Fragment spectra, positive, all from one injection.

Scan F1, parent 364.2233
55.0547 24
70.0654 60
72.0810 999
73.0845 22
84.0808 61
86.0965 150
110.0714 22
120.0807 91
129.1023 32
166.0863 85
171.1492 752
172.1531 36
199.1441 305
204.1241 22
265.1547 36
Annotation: Likely Val-Val-Phe, CC(C)C(N)C(=O)NC(C(=O)NC(Cc1ccccc1)C(=O)O)C(C)C or a close isomer (C19H29N3O4, [M+H]+). Likely class: Polypeptides. Retention 168 s.
Peaks:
m/z 70.0654 C4H8N+
m/z 72.0810 C4H10N+
m/z 84.0808 C5H10N+
m/z 86.0965 C5H12N+
m/z 120.0807 C8H10N+
m/z 166.0863 C9H12NO2+ (C10H18N2O2 lost)
m/z 171.1492 C9H19N2O+ (C10H11NO3 lost)
m/z 199.1441 C10H19N2O2+ (C9H11NO2 lost)
Candidates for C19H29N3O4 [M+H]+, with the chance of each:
Val-Val-Phe, CC(C)C(N)C(=O)NC(C(=O)NC(Cc1ccccc1)C(=O)O)C(C)C: 0.75
other: 0.25

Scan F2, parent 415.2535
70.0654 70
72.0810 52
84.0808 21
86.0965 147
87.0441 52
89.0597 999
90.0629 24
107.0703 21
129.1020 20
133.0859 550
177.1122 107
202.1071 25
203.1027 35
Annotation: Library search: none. Formula: undetermined. Low-mass fragments fit 133.0859 C6H13O3+, 89.0597 C4H9O2+, 87.0441 C4H7O2+, 86.0965 C5H12N+, 72.0810 C4H10N+, 70.0654 C4H8N+. Possible markers: 133.0859 (polyethylene glycol unit), 89.0597 (polyethylene glycol unit). Retention 158 s.

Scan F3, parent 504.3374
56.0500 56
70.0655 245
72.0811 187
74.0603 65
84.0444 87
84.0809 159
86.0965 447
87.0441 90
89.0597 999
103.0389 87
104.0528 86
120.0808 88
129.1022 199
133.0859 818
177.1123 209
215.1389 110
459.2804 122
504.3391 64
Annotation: Tentative composition C22H50NO11+. Retention 167 s.
Peaks:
m/z 87.0441 C4H7O2+
m/z 89.0597 C4H9O2+
m/z 103.0389 C4H7O3+
m/z 133.0859 C6H13O3+
m/z 177.1123 C8H17O4+
m/z 459.2804 C20H43O11+ (C2H7N lost)
m/z 504.3391 C22H50NO11+ precursor

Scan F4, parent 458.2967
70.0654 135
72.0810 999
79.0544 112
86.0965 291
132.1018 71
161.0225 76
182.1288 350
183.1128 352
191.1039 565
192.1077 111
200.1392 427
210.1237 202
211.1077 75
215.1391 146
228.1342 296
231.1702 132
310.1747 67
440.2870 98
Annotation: Tentative composition C21H40N5O6+. Retention 162 s.
Peaks:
m/z 70.0654 C4H8N+
m/z 72.0810 C4H10N+
m/z 79.0544 C6H7+
m/z 86.0965 C5H12N+
m/z 132.1018 C6H14NO2+
m/z 161.0225 C9H5O3+
m/z 182.1288 C9H16N3O+
m/z 183.1128 C9H15N2O2+
m/z 200.1392 C9H18N3O2+
m/z 210.1237 C10H16N3O2+
m/z 211.1077 C10H15N2O3+
m/z 215.1391 C10H19N2O3+
m/z 228.1342 C10H18N3O3+
m/z 231.1702 C11H23N2O3+
m/z 440.2870 C21H38N5O5+ (H2O lost)

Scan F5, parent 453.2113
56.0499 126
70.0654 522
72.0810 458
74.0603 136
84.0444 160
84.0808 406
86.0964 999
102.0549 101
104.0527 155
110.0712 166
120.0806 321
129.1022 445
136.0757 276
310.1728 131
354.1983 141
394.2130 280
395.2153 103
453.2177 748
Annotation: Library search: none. Formula: undetermined. Low-mass fragments fit 136.0757 C8H10NO+, 129.1022 C6H13N2O+, 120.0806 C8H10N+, 110.0712 C5H8N3+, 102.0549 C4H8NO2+, 86.0964 C5H12N+, 84.0808 C5H10N+, 84.0444 C4H6NO+, 74.0603 C3H8NO+, 72.0810 C4H10N+, 70.0654 C4H8N+, 56.0499 C3H6N+. Possible markers: 136.0757 (tyrosine immonium), 120.0806 (phenylalanine immonium), 110.0712 (histidine immonium). Retention 159 s.

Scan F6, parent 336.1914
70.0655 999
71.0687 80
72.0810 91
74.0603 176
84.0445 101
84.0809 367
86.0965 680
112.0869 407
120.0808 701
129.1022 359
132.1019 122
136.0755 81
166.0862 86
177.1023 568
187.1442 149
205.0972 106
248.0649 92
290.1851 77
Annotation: [M+H]+ of C17H25N3O4; a weak lead is Leu-Gly-Phe, CC(C)CC(N)C(=O)NCC(=O)NC(Cc1ccccc1)C(=O)O or something close to it. Retention 170 s.
Peaks:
m/z 70.0655 C4H8N+
m/z 72.0810 C4H10N+
m/z 74.0603 C3H8NO+
m/z 84.0445 C4H6NO+
m/z 84.0809 C5H10N+
m/z 86.0965 C5H12N+
m/z 112.0869 C5H10N3+
m/z 120.0808 C8H10N+
m/z 129.1022 C6H13N2O+
m/z 132.1019 C6H14NO2+
m/z 136.0755 C8H10NO+
m/z 166.0862 C9H12NO2+ (C8H14N2O2 lost)
m/z 177.1023 C10H13N2O+ (C7H13NO3 lost)
m/z 187.1442 C9H19N2O2+ (C8H7NO2 lost)
m/z 205.0972 C11H13N2O2+ (C6H13NO2 lost)
m/z 290.1851 C16H24N3O2+ (CH2O2 lost)
Candidates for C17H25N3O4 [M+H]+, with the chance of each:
Leu-Gly-Phe, CC(C)CC(N)C(=O)NCC(=O)NC(Cc1ccccc1)C(=O)O: 0.14
Ile-Gly-Phe, CCC(C)C(N)C(=O)NCC(=O)NC(Cc1ccccc1)C(=O)O: 0.06
Gly-Leu-Phe, CC(C)CC(NC(=O)CN)C(=O)NC(Cc1ccccc1)C(=O)O: 0.05
other: 0.75

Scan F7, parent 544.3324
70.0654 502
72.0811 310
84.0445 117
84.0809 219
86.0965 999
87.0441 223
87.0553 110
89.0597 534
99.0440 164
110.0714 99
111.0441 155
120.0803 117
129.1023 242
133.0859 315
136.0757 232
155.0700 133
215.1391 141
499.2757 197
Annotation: Tentative composition C24H50NO12+. A better scan would help confirm this. Retention 165 s.
Peaks:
m/z 87.0441 C4H7O2+
m/z 89.0597 C4H9O2+
m/z 99.0440 C5H7O2+
m/z 111.0441 C6H7O2+
m/z 133.0859 C6H13O3+
m/z 155.0700 C8H11O3+
m/z 499.2757 C22H43O12+ (C2H7N lost)

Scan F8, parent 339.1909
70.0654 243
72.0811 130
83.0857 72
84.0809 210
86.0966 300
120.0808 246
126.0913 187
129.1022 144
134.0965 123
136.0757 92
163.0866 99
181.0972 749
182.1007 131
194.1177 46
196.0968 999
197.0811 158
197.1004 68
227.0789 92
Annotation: Tentative composition C17H27N2O5+. Another ion of the same compound would help confirm this. Retention 169 s.
Peaks:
m/z 70.0654 C4H8N+
m/z 72.0811 C4H10N+
m/z 83.0857 C6H11+
m/z 84.0809 C5H10N+
m/z 86.0966 C5H12N+
m/z 120.0808 C8H10N+
m/z 126.0913 C7H12NO+
m/z 129.1022 C6H13N2O+
m/z 134.0965 C9H12N+
m/z 136.0757 C8H10NO+
m/z 163.0866 C9H11N2O+ (C8H16O4 lost)
m/z 181.0972 C9H13N2O2+ (C8H14O3 lost)
m/z 194.1177 C11H16NO2+ (C6H11NO3 lost)
m/z 196.0968 C10H14NO3+ (C7H13NO2 lost)
m/z 197.0811 C10H13O4+ (C7H14N2O lost)

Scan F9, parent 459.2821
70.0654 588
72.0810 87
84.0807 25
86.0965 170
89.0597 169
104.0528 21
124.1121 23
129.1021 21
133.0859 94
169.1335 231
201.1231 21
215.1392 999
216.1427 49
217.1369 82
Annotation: Tentative composition C21H39N4O7+. A better scan would help confirm this. Retention 167 s.
Peaks:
m/z 70.0654 C4H8N+
m/z 72.0810 C4H10N+
m/z 86.0965 C5H12N+
m/z 89.0597 C4H9O2+
m/z 133.0859 C6H13O3+
m/z 169.1335 C9H17N2O+
m/z 215.1392 C10H19N2O3+

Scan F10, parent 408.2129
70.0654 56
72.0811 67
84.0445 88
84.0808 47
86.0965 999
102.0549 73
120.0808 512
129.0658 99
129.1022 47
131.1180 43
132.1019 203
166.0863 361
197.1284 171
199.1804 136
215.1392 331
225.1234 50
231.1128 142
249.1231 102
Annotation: [M+H]+ of C20H29N3O6; a weak lead is Glu-Ile-Phe, CCC(C)C(NC(=O)C(N)CCC(=O)O)C(=O)NC(Cc1ccccc1)C(=O)O or something close to it. Retention 170 s.
Peaks:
m/z 70.0654 C4H8N+
m/z 72.0811 C4H10N+
m/z 84.0445 C4H6NO+
m/z 84.0808 C5H10N+
m/z 86.0965 C5H12N+
m/z 102.0549 C4H8NO2+
m/z 120.0808 C8H10N+
m/z 129.0658 C5H9N2O2+
m/z 129.1022 C6H13N2O+
m/z 131.1180 C6H15N2O+
m/z 132.1019 C6H14NO2+
m/z 166.0863 C9H12NO2+
m/z 197.1284 C10H17N2O2+
m/z 199.1804 C11H23N2O+
m/z 215.1392 C10H19N2O3+ (C10H11NO3 lost)
m/z 225.1234 C11H17N2O3+ (C9H13NO3 lost)
m/z 231.1128 C13H15N2O2+ (C7H15NO4 lost)
m/z 249.1231 C13H17N2O3+ (C7H13NO3 lost)
Candidates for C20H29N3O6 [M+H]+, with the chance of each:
Glu-Leu-Phe, CC(C)CC(NC(=O)C(N)CCC(=O)O)C(=O)NC(Cc1ccccc1)C(=O)O: 0.30
Glu-Ile-Phe, CCC(C)C(NC(=O)C(N)CCC(=O)O)C(=O)NC(Cc1ccccc1)C(=O)O: 0.28
other: 0.42

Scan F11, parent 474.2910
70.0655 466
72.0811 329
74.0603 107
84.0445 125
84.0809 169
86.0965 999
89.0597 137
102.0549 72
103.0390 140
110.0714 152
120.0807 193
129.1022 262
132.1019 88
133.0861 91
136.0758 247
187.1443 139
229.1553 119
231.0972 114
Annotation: The ion is C20H44NO11+. A better scan would help confirm this. Retention 161 s.
Peaks:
m/z 89.0597 C4H9O2+
m/z 103.0390 C4H7O3+
m/z 133.0861 C6H13O3+

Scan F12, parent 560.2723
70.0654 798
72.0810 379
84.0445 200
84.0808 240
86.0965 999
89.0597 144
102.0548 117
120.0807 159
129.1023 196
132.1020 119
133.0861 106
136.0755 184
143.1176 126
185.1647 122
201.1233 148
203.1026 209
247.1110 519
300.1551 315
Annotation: Likely formula C24H41N5O8S ([M+H]+, ion C24H42N5O8S+). Retention 167 s.
Peaks:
m/z 70.0654 C4H8N+
m/z 72.0810 C4H10N+
m/z 84.0445 C4H6NO+
m/z 84.0808 C5H10N+
m/z 86.0965 C5H12N+
m/z 89.0597 C4H9O2+
m/z 102.0548 C4H8NO2+
m/z 120.0807 C8H10N+
m/z 129.1023 C6H13N2O+
m/z 132.1020 C6H14NO2+
m/z 133.0861 C6H13O3+
m/z 136.0755 C8H10NO+
m/z 143.1176 C7H15N2O+
m/z 185.1647 C10H21N2O+
m/z 201.1233 C9H17N2O3+
m/z 203.1026 C8H15N2O4+
m/z 300.1551 C13H22N3O5+

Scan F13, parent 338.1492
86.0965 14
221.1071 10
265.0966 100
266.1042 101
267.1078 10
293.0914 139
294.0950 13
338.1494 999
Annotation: Tentatively Zolpidem carboxylic acid, Cc1ccc2nc(-c3ccc(C(=O)O)cc3)c(CC(=O)N(C)C)n2c1 (C19H19N3O3, [M+H]+). Retention 158 s.
Peaks:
m/z 86.0965 C5H12N+
m/z 221.1071 C15H13N2+ (C4H7NO3 lost)
m/z 265.0966 C16H13N2O2+ (C3H7NO lost)
m/z 266.1042 C16H14N2O2+•
m/z 293.0914 C17H13N2O3+ (C2H7N lost)
m/z 338.1494 C19H20N3O3+ precursor
Candidates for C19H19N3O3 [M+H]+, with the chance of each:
Zolpidem carboxylic acid, Cc1ccc2nc(-c3ccc(C(=O)O)cc3)c(CC(=O)N(C)C)n2c1: 0.57
Cc1ccc(-c2nc3ccc(C(=O)O)cn3c2CC(=O)N(C)C)cc1: 0.09
other: 0.34

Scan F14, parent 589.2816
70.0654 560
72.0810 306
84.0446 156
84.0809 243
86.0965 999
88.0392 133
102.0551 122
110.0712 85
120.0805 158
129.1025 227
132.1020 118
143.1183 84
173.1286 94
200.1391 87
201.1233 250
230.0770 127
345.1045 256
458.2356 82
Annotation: Tentative composition C24H41N6O11+. The call may need more than this one scan. Retention 164 s.
Peaks:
m/z 70.0654 C4H8N+
m/z 72.0810 C4H10N+
m/z 84.0446 C4H6NO+
m/z 84.0809 C5H10N+
m/z 86.0965 C5H12N+
m/z 88.0392 C3H6NO2+
m/z 102.0551 C4H8NO2+
m/z 110.0712 C5H8N3+
m/z 120.0805 C8H10N+
m/z 129.1025 C6H13N2O+
m/z 132.1020 C6H14NO2+
m/z 143.1183 C7H15N2O+
m/z 173.1286 C8H17N2O2+
m/z 200.1391 C9H18N3O2+
m/z 201.1233 C9H17N2O3+
m/z 230.0770 C8H12N3O5+
m/z 345.1045 C12H17N4O8+
m/z 458.2356 C17H36N3O11+ (C7H5N3 lost)

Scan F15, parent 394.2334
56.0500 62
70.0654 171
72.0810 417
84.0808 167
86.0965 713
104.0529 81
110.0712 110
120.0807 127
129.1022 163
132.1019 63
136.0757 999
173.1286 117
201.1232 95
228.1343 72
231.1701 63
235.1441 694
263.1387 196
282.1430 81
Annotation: [M+H]+ of C20H31N3O5; a weak lead is Tyr-Val-Ile, CCC(C)C(NC(=O)C(NC(=O)C(N)Cc1ccc(O)cc1)C(C)C)C(=O)O or something close to it. Retention 166 s.
Peaks:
m/z 56.0500 C3H6N+
m/z 70.0654 C4H8N+
m/z 72.0810 C4H10N+
m/z 84.0808 C5H10N+
m/z 86.0965 C5H12N+
m/z 110.0712 C5H8N3+
m/z 120.0807 C8H10N+
m/z 129.1022 C6H13N2O+
m/z 132.1019 C6H14NO2+
m/z 136.0757 C8H10NO+
m/z 173.1286 C8H17N2O2+
m/z 201.1232 C9H17N2O3+ (C11H15NO2 lost)
m/z 228.1343 C10H18N3O3+ (C10H14O2 lost)
m/z 231.1701 C11H23N2O3+ (C9H9NO2 lost)
m/z 235.1441 C13H19N2O2+ (C7H13NO3 lost)
m/z 263.1387 C14H19N2O3+ (C6H13NO2 lost)
Candidates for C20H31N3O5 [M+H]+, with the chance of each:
Tyr-Val-Ile, CCC(C)C(NC(=O)C(NC(=O)C(N)Cc1ccc(O)cc1)C(C)C)C(=O)O: 0.20
Tyr-Val-Leu, CC(C)CC(NC(=O)C(NC(=O)C(N)Cc1ccc(O)cc1)C(C)C)C(=O)O: 0.04
other: 0.76

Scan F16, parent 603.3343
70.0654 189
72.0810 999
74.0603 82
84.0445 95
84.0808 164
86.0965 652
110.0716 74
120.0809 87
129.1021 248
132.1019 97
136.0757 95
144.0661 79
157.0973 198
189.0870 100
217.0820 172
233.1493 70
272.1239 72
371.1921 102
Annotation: Tentative composition C26H47N6O10+. Another ion of the same compound would help confirm this. Retention 165 s.
Peaks:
m/z 70.0654 C4H8N+
m/z 72.0810 C4H10N+
m/z 74.0603 C3H8NO+
m/z 84.0445 C4H6NO+
m/z 84.0808 C5H10N+
m/z 86.0965 C5H12N+
m/z 110.0716 C5H8N3+
m/z 120.0809 C8H10N+
m/z 129.1021 C6H13N2O+
m/z 132.1019 C6H14NO2+
m/z 136.0757 C8H10NO+
m/z 144.0661 C6H10NO3+
m/z 157.0973 C7H13N2O2+
m/z 189.0870 C7H13N2O4+
m/z 217.0820 C8H13N2O5+
m/z 233.1493 C10H21N2O4+
m/z 272.1239 C11H18N3O5+

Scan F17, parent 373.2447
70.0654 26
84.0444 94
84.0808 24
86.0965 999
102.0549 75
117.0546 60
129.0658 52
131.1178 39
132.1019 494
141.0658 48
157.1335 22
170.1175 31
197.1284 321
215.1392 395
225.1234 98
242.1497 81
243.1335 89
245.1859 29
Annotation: [M+H]+ of C17H32N4O5; a weak lead is Gln-Leu-Ile, CCC(C)C(NC(=O)C(CC(C)C)NC(=O)C(N)CCC(N)=O)C(=O)O or something close to it. Likely class: Carboxylic acids and derivatives. Retention 161 s.
Peaks:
m/z 84.0444 C4H6NO+
m/z 86.0965 C5H12N+
m/z 102.0549 C4H8NO2+
m/z 117.0546 C5H9O3+
m/z 129.0658 C5H9N2O2+
m/z 132.1019 C6H14NO2+
m/z 141.0658 C6H9N2O2+
m/z 197.1284 C10H17N2O2+ (C7H16N2O3 lost)
m/z 215.1392 C10H19N2O3+ (C7H14N2O2 lost)
m/z 225.1234 C11H17N2O3+ (C6H16N2O2 lost)
m/z 242.1497 C11H20N3O3+ (C6H13NO2 lost)
m/z 243.1335 C11H19N2O4+ (C6H14N2O lost)

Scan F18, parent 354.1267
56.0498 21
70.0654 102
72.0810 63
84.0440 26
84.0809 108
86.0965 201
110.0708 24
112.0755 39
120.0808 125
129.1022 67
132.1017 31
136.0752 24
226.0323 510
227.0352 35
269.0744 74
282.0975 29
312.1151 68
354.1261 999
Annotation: Tentative composition C19H20N3O2S+. Retention 173 s.
Peaks:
m/z 56.0498 C3H6N+
m/z 70.0654 C4H8N+
m/z 72.0810 C4H10N+
m/z 84.0440 C4H6NO+
m/z 84.0809 C5H10N+
m/z 86.0965 C5H12N+
m/z 110.0708 C5H8N3+
m/z 112.0755 C6H10NO+
m/z 120.0808 C8H10N+
m/z 129.1022 C6H13N2O+
m/z 136.0752 C8H10NO+
m/z 226.0323 C13H8NOS+ (C6H12N2O lost)
m/z 269.0744 C15H13N2OS+ (C4H7NO lost)
m/z 354.1261 C19H20N3O2S+ precursor

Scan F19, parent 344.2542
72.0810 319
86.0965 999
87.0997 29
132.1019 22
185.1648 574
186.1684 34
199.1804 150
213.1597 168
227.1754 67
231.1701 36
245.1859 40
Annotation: [M+H]+ of C17H33N3O4; a weak lead is Val-Leu-Ile, CCC(C)C(NC(=O)C(CC(C)C)NC(=O)C(N)C(C)C)C(=O)O or something close to it. Likely class: Polypeptides. Retention 165 s.
Peaks:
m/z 72.0810 C4H10N+
m/z 86.0965 C5H12N+
m/z 185.1648 C10H21N2O+ (C7H13NO3 lost)
m/z 199.1804 C11H23N2O+ (C6H11NO3 lost)
m/z 213.1597 C11H21N2O2+ (C6H13NO2 lost)
m/z 227.1754 C12H23N2O2+ (C5H11NO2 lost)
m/z 245.1859 C12H25N2O3+ (C5H9NO lost)
Candidates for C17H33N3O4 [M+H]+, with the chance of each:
Val-Ile-Ile, CCC(C)C(NC(=O)C(NC(=O)C(N)C(C)C)C(C)CC)C(=O)O: 0.06
Val-Ile-Leu, CCC(C)C(NC(=O)C(N)C(C)C)C(=O)NC(CC(C)C)C(=O)O: 0.04
Val-Leu-Ile, CCC(C)C(NC(=O)C(CC(C)C)NC(=O)C(N)C(C)C)C(=O)O: 0.03
other: 0.87

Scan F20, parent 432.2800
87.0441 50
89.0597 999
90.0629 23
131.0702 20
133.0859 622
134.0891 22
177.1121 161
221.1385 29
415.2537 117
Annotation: Likely Nonaethylene glycol, OCCOCCOCCOCCOCCOCCOCCOCCOCCO (C18H38O10, [M+NH4]+). Likely class: Organooxygen compounds. Retention 158 s.
Peaks:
m/z 87.0441 C4H7O2+
m/z 89.0597 C4H9O2+ from *CCOCCO
m/z 133.0859 C6H13O3+ from *CCOCCOCCO
m/z 177.1121 C8H17O4+ from *CCOCCOCCOCCO
m/z 415.2537 C18H39O10+ (NH3 lost)
Candidates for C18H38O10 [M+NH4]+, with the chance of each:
Nonaethylene glycol, OCCOCCOCCOCCOCCOCCOCCOCCOCCO: 0.88
other: 0.12

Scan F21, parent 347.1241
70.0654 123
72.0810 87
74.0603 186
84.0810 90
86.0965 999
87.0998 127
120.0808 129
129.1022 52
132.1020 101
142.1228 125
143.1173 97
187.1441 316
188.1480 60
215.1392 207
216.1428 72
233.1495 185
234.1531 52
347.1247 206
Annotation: Tentative composition C17H19N2O6+. A better scan would help confirm this. Retention 163 s.
Peaks:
m/z 70.0654 C4H8N+
m/z 72.0810 C4H10N+
m/z 74.0603 C3H8NO+
m/z 84.0810 C5H10N+
m/z 86.0965 C5H12N+
m/z 120.0808 C8H10N+
m/z 129.1022 C6H13N2O+
m/z 347.1247 C17H19N2O6+ precursor

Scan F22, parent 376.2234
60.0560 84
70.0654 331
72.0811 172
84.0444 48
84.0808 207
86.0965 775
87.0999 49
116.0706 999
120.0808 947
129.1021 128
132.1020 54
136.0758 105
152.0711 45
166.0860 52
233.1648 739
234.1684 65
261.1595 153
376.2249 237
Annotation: [M+H]+ of C20H29N3O4; a weak lead is Leu-Phe-Pro, CC(C)CC(N)C(=O)NC(Cc1ccccc1)C(=O)N1CCCC1C(=O)O or something close to it. Retention 168 s.
Peaks:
m/z 70.0654 C4H8N+
m/z 72.0811 C4H10N+
m/z 84.0444 C4H6NO+
m/z 84.0808 C5H10N+
m/z 86.0965 C5H12N+
m/z 116.0706 C5H10NO2+
m/z 120.0808 C8H10N+
m/z 129.1021 C6H13N2O+
m/z 132.1020 C6H14NO2+
m/z 136.0758 C8H10NO+
m/z 152.0711 C8H10NO2+
m/z 166.0860 C9H12NO2+
m/z 233.1648 C14H21N2O+ (C6H9NO3 lost)
m/z 261.1595 C15H21N2O2+ (C5H9NO2 lost)
m/z 376.2249 C20H30N3O4+ precursor
Candidates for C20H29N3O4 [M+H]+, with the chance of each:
Leu-Phe-Pro, CC(C)CC(N)C(=O)NC(Cc1ccccc1)C(=O)N1CCCC1C(=O)O: 0.25
Ile-Phe-Pro, CCC(C)C(N)C(=O)NC(Cc1ccccc1)C(=O)N1CCCC1C(=O)O: 0.09
Phe-Leu-Pro, CC(C)CC(NC(=O)C(N)Cc1ccccc1)C(=O)N1CCCC1C(=O)O: 0.04
Phe-Ile-Pro, CCC(C)C(NC(=O)C(N)Cc1ccccc1)C(=O)N1CCCC1C(=O)O: 0.04
other: 0.58

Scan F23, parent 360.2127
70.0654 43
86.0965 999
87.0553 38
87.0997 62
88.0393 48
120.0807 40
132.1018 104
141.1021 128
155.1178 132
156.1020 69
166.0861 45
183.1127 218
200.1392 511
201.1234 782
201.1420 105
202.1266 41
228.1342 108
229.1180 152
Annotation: [M+H]+ of C16H29N3O6; a weak lead is Leu-Asp-Ile, CCC(C)C(NC(=O)C(CC(=O)O)NC(=O)C(N)CC(C)C)C(=O)O or something close to it. Retention 161 s.
Peaks:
m/z 70.0654 C4H8N+
m/z 86.0965 C5H12N+
m/z 88.0393 C3H6NO2+
m/z 120.0807 C8H10N+
m/z 132.1018 C6H14NO2+
m/z 141.1021 C7H13N2O+
m/z 155.1178 C8H15N2O+
m/z 156.1020 C8H14NO2+
m/z 166.0861 C9H12NO2+ (C7H18N2O4 lost)
m/z 183.1127 C9H15N2O2+ (C7H15NO4 lost)
m/z 200.1392 C9H18N3O2+ (C7H12O4 lost)
m/z 201.1234 C9H17N2O3+ (C7H13NO3 lost)
m/z 228.1342 C10H18N3O3+ (C6H12O3 lost)
m/z 229.1180 C10H17N2O4+ (C6H13NO2 lost)
Candidates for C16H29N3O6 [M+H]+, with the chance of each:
Leu-Asp-Ile, CCC(C)C(NC(=O)C(CC(=O)O)NC(=O)C(N)CC(C)C)C(=O)O: 0.10
Ile-Asp-Ile, CCC(C)C(N)C(=O)NC(CC(=O)O)C(=O)NC(C(=O)O)C(C)CC: 0.08
Leu-Asp-Leu, CC(C)CC(N)C(=O)NC(CC(=O)O)C(=O)NC(CC(C)C)C(=O)O: 0.06
Ile-Asp-Leu, CCC(C)C(N)C(=O)NC(CC(=O)O)C(=O)NC(CC(C)C)C(=O)O: 0.04
other: 0.72

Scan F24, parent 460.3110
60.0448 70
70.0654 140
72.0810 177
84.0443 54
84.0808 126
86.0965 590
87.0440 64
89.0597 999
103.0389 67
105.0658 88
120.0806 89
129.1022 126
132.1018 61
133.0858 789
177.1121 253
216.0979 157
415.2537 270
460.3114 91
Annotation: Tentative composition C20H46NO10+. Likely class: Organooxygen compounds. Retention 159 s.
Peaks:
m/z 87.0440 C4H7O2+
m/z 89.0597 C4H9O2+
m/z 103.0389 C4H7O3+
m/z 133.0858 C6H13O3+
m/z 177.1121 C8H17O4+
m/z 415.2537 C18H39O10+ (C2H7N lost)
m/z 460.3114 C20H46NO10+ precursor

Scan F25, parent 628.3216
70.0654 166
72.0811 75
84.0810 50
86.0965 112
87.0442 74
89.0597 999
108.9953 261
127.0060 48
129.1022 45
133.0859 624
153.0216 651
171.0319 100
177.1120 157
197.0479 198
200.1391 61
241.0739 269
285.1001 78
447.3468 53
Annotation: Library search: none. Formula: undetermined. Low-mass fragments fit 133.0859 C6H13O3+, 89.0597 C4H9O2+, 87.0442 C4H7O2+, 86.0965 C5H12N+, 84.0810 C5H10N+, 72.0811 C4H10N+, 70.0654 C4H8N+. Possible markers: 133.0859 (polyethylene glycol unit), 89.0597 (polyethylene glycol unit), 70.0654 (proline immonium). Retention 163 s.

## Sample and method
Source: Homo sapiens
Instrument: Q Exactive
Study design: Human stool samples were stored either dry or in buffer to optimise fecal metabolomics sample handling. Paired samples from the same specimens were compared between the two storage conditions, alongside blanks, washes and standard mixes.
Method: C18 RP UHPLC positive, Q Exactive
Material: stool
Treatment: stored dry (no buffer)
Project: Neurogerm Core buffer-stored samples.
MassIVE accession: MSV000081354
